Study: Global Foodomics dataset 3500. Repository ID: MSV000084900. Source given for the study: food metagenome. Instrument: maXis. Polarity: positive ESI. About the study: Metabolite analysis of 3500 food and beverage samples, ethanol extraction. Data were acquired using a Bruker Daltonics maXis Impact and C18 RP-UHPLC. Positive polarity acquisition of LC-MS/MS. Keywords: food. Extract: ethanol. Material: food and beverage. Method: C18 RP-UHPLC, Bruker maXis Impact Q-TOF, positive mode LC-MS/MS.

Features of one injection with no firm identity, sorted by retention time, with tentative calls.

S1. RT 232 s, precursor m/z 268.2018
abundant, > 30 % at m/z 124.087 [C6H10N3+] 125.071 [C6H9N2O+] 250.191 [C14H24N3O+] 81.046 [C4H5N2+] 142.097 [C6H12N3O+] 107.061 [C6H7N2+].
less abundant, 5–30 % at m/z 95.060 [C5H7N2+] 251.194 268.201 [C14H26N3O2+ (precursor)].
low abundance, ≤ 5 % at m/z 70.066 [C4H8N+] 143.102 126.073 120.080 [C8H10N+] 80.050 83.060 96.065 108.063.
Annotation: [M+H]+ of C14H25N3O2; best candidate, uncertain: CCCCCCCC(=O)NC(CO)Cc1cnc[nH]1. Likely class: Fatty Acyls.
Candidates for C14H25N3O2 [M+H]+, with the chance of each: CCCCCCCC(=O)NC(CO)Cc1cnc[nH]1 0.64; other 0.36

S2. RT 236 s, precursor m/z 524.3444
abundant, > 30 % at m/z 197.129 [C10H17N2O2+] 169.134 [C9H17N2O+] 217.132 [C11H15N5+•] 116.071 [C5H10NO2+] 136.076 [C8H10NO+] 261.124 [C14H17N2O3+] 233.130 185.165 [C10H21N2O+] 213.159 [C11H21N2O2+] 312.194 [C17H28O5+•] 245.129 [C14H17N2O2+].
less abundant, 5–30 % at m/z 120.079 263.141 [C17H17N3+•] 310.216 234.131 170.138 215.139 [C10H19N2O3+] 360.193 [C21H28O5+•] 408.192 70.067 198.130 86.098 163.038 409.279 218.136 311.218 243.103 262.124.
Annotation: Tentatively CC(C)CC(NC(=O)C(N)C(C)C)C(=O)N1CCCC1C(=O)NC(C(=O)N1CCCC1C(=O)O)C(C)C or a related isomer (C26H45N5O6, [M+H]+). Likely class: Polypeptides. This scan alone may not settle the call.
Candidates for C26H45N5O6 [M+H]+, with the chance of each: CC(C)CC(NC(=O)C(N)C(C)C)C(=O)N1CCCC1C(=O)NC(C(=O)N1CCCC1C(=O)O)C(C)C 0.14; other 0.86

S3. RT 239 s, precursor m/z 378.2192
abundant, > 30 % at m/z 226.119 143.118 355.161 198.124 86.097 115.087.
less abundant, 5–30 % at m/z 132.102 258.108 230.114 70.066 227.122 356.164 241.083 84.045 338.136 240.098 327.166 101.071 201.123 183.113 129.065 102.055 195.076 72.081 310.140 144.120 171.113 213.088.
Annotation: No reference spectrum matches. Formula: undetermined. Small ions: 171.113 C8H15N2O2+, 143.118 C7H15N2O+, 132.102 C6H14NO2+, 115.087 C5H11N2O+, 102.055 C4H8NO2+, 101.071 C4H9N2O+, 86.097 C5H12N+, 84.045 C4H6NO+, 72.081 C4H10N+. Possible markers: 86.097 (leucine or isoleucine immonium).

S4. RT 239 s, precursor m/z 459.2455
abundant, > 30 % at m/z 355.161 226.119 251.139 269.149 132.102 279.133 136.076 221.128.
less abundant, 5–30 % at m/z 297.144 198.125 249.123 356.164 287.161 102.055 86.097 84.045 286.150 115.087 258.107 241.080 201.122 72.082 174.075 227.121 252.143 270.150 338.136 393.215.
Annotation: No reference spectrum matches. Ranked ion formulas (unconfirmed): C20H35N4O8+ 0.19. Small ions: 136.076 C8H10NO+, 132.102 C6H14NO2+, 115.087 C5H11N2O+, 102.055 C4H8NO2+, 86.097 C5H12N+. Possible markers: 136.076 (tyrosine immonium), 86.097 (leucine or isoleucine immonium).

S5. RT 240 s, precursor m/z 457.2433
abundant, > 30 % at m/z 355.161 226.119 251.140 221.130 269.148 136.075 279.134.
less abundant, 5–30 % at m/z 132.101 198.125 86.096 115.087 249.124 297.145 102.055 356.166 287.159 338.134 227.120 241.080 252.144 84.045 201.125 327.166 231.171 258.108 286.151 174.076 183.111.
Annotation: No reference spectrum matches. Formula: undetermined. Small ions: 136.075 C8H10NO+, 102.055 C4H8NO2+, 86.096 C5H12N+, 84.045 C4H6NO+. Possible markers: 136.075 (tyrosine immonium), 86.096 (leucine or isoleucine immonium).

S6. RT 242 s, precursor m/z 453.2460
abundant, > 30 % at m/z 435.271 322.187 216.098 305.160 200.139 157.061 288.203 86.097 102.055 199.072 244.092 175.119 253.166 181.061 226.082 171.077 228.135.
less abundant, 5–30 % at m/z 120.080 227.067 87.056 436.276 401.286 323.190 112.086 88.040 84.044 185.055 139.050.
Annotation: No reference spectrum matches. Formula: undetermined. Small ions: 157.061 C6H9N2O3+, 120.080 C8H10N+, 102.055 C4H8NO2+, 88.040 C3H6NO2+, 87.056 C3H7N2O+, 86.097 C5H12N+, 84.044 C4H6NO+. Possible markers: 120.080 (phenylalanine immonium), 86.097 (leucine or isoleucine immonium), 84.044 (glutamate or glutamine fragment).

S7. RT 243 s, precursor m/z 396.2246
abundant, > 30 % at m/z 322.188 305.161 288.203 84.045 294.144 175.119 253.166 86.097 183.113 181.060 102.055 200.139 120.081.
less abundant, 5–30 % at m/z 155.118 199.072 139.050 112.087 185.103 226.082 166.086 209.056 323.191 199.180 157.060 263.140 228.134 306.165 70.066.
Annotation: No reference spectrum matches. Ranked ion formulas (unconfirmed): C18H30N5O5+ 0.31. Precursor loses C3H9NO2 to 305.161. Small ions: 155.118 C8H15N2O+, 139.050 C6H7N2O2+, 120.081 C8H10N+, 112.087 C5H10N3+, 102.055 C4H8NO2+, 86.097 C5H12N+, 84.045 C4H6NO+, 70.066 C4H8N+. Possible markers: 120.081 (phenylalanine immonium), 86.097 (leucine or isoleucine immonium), 84.045 (glutamate or glutamine fragment).

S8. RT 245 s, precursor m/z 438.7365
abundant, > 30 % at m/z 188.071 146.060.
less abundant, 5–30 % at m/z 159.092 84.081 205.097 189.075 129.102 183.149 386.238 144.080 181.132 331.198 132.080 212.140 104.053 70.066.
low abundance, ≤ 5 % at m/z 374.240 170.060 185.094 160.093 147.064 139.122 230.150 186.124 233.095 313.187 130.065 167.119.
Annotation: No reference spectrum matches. Formula: undetermined. Small ions: 159.092 C10H11N2+, 132.080 C9H10N+, 129.102 C6H13N2O+, 84.081 C5H10N+, 70.066 C4H8N+. Possible markers: 159.092 (tryptophan immonium).

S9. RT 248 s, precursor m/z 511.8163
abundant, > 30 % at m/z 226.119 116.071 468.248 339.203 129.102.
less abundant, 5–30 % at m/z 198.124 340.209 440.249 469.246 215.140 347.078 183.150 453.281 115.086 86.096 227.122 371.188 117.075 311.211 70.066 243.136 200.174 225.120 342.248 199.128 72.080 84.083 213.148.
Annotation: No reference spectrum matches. Formula: undetermined. Small ions: 129.102 C6H13N2O+, 116.071 C5H10NO2+, 86.096 C5H12N+, 72.080 C4H10N+.

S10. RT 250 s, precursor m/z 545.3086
abundant, > 30 % at m/z 159.092 [C10H11N2+] 315.145 [C16H19N4O3+] 170.060 [C11H8NO+] 204.113 [C11H14N3O+].
less abundant, 5–30 % at m/z 298.119 [C16H16N3O3+] 187.087 [C11H11N2O+] 160.094 215.118 [C13H15N2O+] 316.148 130.065 [C9H8N+] 200.139 [C9H18N3O2+] 287.149 414.214 [C21H28N5O4+] 132.080 [C9H10N+] 341.218 [C16H29N4O4+] 183.113 [C9H15N2O2+] 132.102 [C6H14NO2+] 225.102 [C14H13N2O+] 205.117 511.254.
low abundance, ≤ 5 % at m/z 181.060 [C8H9N2O3+] 299.122 171.063 270.124 [C15H16N3O2+] 184.113 228.134 182.129 352.166.
Annotation: Likely formula C27H40N6O6 ([M+H]+, ion C27H41N6O6+).
Candidates for C27H40N6O6 [M+H]+, with the chance of each: CC(C)CC(NC(=O)C(NC(=O)C(CCC(N)=O)NC(=O)C(N)Cc1c[nH]c2ccccc12)C(C)C)C(=O)O (in silico) 0.12; CCC(C)C(NC(=O)C(NC(=O)C(CCC(N)=O)NC(=O)C(N)Cc1c[nH]c2ccccc12)C(C)C)C(=O)O (in silico) 0.07; other 0.81

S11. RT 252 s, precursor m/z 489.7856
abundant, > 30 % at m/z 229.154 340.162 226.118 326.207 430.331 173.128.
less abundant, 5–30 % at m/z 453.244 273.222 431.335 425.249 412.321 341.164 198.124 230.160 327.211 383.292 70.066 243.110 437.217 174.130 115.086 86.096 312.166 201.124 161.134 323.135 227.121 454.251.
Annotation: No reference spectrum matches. Formula: undetermined. Small ions: 173.128 C8H17N2O2+, 86.096 C5H12N+.

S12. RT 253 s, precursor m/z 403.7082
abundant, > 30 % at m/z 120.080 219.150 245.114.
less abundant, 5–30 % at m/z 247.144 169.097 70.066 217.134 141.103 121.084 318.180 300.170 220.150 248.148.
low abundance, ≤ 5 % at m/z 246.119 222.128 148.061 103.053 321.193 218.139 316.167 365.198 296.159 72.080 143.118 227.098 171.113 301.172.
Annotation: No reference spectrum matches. Formula: undetermined. Small ions: 169.097 C8H13N2O2+, 120.080 C8H10N+, 70.066 C4H8N+. Possible markers: 120.080 (phenylalanine immonium), 70.066 (proline immonium).

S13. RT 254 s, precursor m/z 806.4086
abundant, > 30 % at m/z 245.114 489.235 [C24H33N4O7+].
less abundant, 5–30 % at m/z 806.409 [C41H56N7O10+ (precursor)] 247.144 [C14H19N2O2+] 490.240 560.271 [C27H38N5O8+] 217.134 [C13H17N2O+] 246.117 318.181 [C17H24N3O3+] 392.184 [C20H22N7O2+] 562.301 316.166 [C17H22N3O3+] 120.081 [C8H10N+] 415.233 169.096 [C8H13N2O2+] 219.148 [C13H19N2O+] 534.308.
low abundance, ≤ 5 % at m/z 561.276 563.303 296.160 288.170 491.240 420.225 393.183 218.138.
Annotation: Tentatively CC(NC(=O)C(NC(=O)C(N)Cc1ccccc1)C(C)C)C(=O)N1CCCC1C(=O)NC(Cc1ccccc1)C(=O)N1CCCC1C(=O)NC(CCC(=O)O)C(=O)O or a related isomer (C41H55N7O10, [M+H]+). Likely class: Carboxylic acids and derivatives.
Candidates for C41H55N7O10 [M+H]+, with the chance of each: CC(NC(=O)C(NC(=O)C(N)Cc1ccccc1)C(C)C)C(=O)N1CCCC1C(=O)NC(Cc1ccccc1)C(=O)N1CCCC1C(=O)NC(CCC(=O)O)C(=O)O 0.60; other 0.40

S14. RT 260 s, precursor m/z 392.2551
abundant, > 30 % at m/z 120.081 [C8H10N+].
less abundant, 5–30 % at m/z 233.165 [C14H21N2O+] 86.097 [C5H12N+] 121.084.
low abundance, ≤ 5 % at m/z 245.187 [C12H25N2O3+] 234.168 261.160.
Annotation: Tentatively Phe-Leu-Ile, CCC(C)C(NC(=O)C(CC(C)C)NC(=O)C(N)Cc1ccccc1)C(=O)O or a related isomer (C21H33N3O4, [M+H]+). Likely class: Polypeptides.

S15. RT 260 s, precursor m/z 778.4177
abundant, > 30 % at m/z 292.129 136.075 [C8H10NO+] 421.172 [C19H25N4O7+] 181.097 [C9H13N2O2+] 778.414 [C40H56N7O9+ (precursor)].
less abundant, 5–30 % at m/z 169.134 [C9H17N2O+] 568.338 769.440 568.835 197.129 [C10H17N2O2+] 293.135 275.103 258.108 [C10H16N3O5+] 264.134 [C13H18N3O3+] 720.883 770.432 730.383 310.213 [C16H28N3O3+] 422.170 [C23H24N3O5+] 573.316 [C31H45N2O8+] 731.381 633.355 326.172 [C16H20N7O+] 632.856 569.344 518.229 [C29H32N3O6+] 721.376 404.143.
Annotation: Best ion formula, uncertain: C40H56N7O9+. This scan alone may not settle the call.
Candidates for C40H55N7O9 [M+H]+, with the chance of each: CCC(C)C(N)C(=O)NC(C(=O)NC(Cc1ccc(O)cc1)C(=O)N1CCCC1C(=O)NC(Cc1c[nH]c2ccccc12)C(=O)NC(C(=O)O)C(C)O)C(C)C 0.15; other 0.85

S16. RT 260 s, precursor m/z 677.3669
abundant, > 30 % at m/z 245.128 [C14H17N2O2+] 360.192 [C19H26N3O4+] 217.134 [C13H17N2O+] 247.144 [C14H19N2O2+] 431.229 [C22H31N4O5+] 219.149 [C13H19N2O+] 263.139 [C14H19N2O3+].
less abundant, 5–30 % at m/z 169.097 [C8H13N2O2+] 316.166 [C17H22N3O3+] 120.081 [C8H10N+] 361.195 318.181 [C17H24N3O3+] 246.132 218.136 677.365 [C36H49N6O7+ (precursor)] 562.302 [C31H40N5O5+] 116.071 [C5H10NO2+] 415.234 [C22H31N4O4+] 141.102 [C7H13N2O+] 432.232 534.309 296.161 [C14H22N3O4+] 288.170 [C16H22N3O2+] 317.169 248.146 264.142 220.153.
low abundance, ≤ 5 % at m/z 563.305.
Annotation: Likely CC(NC(=O)C(NC(=O)C(N)Cc1ccccc1)C(C)C)C(=O)N1CCCC1C(=O)NC(Cc1ccccc1)C(=O)N1CCCC1C(=O)O or a close isomer (C36H48N6O7, [M+H]+). Likely class: Polypeptides.
Candidates for C36H48N6O7 [M+H]+, with the chance of each: CC(NC(=O)C(NC(=O)C(N)Cc1ccccc1)C(C)C)C(=O)N1CCCC1C(=O)NC(Cc1ccccc1)C(=O)N1CCCC1C(=O)O 0.76; other 0.24

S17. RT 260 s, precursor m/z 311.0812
abundant, > 30 % at m/z 156.077 [C6H10N3O2+ from *Nc1cc(OC)nc(OC)n1] 156.011 [C6H6NO2S+ from *S(=O)(=O)c1ccc(N)cc1] 108.044 [C6H6NO+].
less abundant, 5–30 % at m/z 311.080 [C12H15N4O4S+ (precursor)] 92.050 [C6H6N+ from *c1ccc(N)cc1] 245.103 [C12H13N4O2+] 154.061 [C6H8N3O2+ from *Nc1cc(OC)nc(OC)n1] 155.068 218.023 [C6H8N3O4S+ from *S(=O)(=O)Nc1cc(OC)nc(OC)n1] 173.058 157.080 230.080.
low abundance, ≤ 5 % at m/z 125.059 127.050 141.053 110.059 157.014 109.047.
Annotation: [M+H]+ of C12H14N4O4S, probably Sulfadimethoxine, COc1cc(NS(=O)(=O)c2ccc(N)cc2)nc(OC)n1. Likely class: Benzene and substituted derivatives.
Candidates for C12H14N4O4S [M+H]+, with the chance of each: Sulfadimethoxine, COc1cc(NS(=O)(=O)c2ccc(N)cc2)nc(OC)n1 0.79; sulphamoprine, COc1cc(OC)nc(NS(=O)(=O)c2ccc(N)cc2)n1 0.09; Sulfadoxine, COc1ncnc(NS(=O)(=O)c2ccc(N)cc2)c1OC 0.05; other 0.07

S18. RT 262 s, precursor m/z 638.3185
abundant, > 30 % at m/z 333.063 227.102 [C10H15N2O4+] 374.172 [C19H24N3O5+].
less abundant, 5–30 % at m/z 245.128 [C14H17N2O2+] 638.320 [C33H44N5O8+ (precursor)] 217.133 [C13H17N2O+] 326.172 473.244 [C29H33N2O4+] 491.251 199.106 445.241 375.174 120.079 228.105 229.118 [C10H17N2O4+] 201.123 [C9H17N2O3+].
low abundance, ≤ 5 % at m/z 166.085 492.254 102.056 265.153 334.066 327.170 474.246 446.244 136.076 298.178 246.129 70.067.
Annotation: Likely formula C33H43N5O8 ([M+H]+, ion C33H44N5O8+).
Candidates for C33H43N5O8 [M+H]+, with the chance of each: CC(C)C(NC(=O)C(CCC(=O)O)NC(=O)C1CCCN1C(=O)C(N)Cc1ccccc1)C(=O)NC(Cc1ccccc1)C(=O)O (in silico) 0.18; other 0.82

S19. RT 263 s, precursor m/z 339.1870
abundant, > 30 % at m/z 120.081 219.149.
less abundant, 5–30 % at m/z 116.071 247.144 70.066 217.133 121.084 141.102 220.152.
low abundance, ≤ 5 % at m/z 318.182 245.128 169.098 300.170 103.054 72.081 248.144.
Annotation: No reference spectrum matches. Formula: undetermined. Small ions: 120.081 C8H10N+, 116.071 C5H10NO2+. Possible markers: 120.081 (phenylalanine immonium).
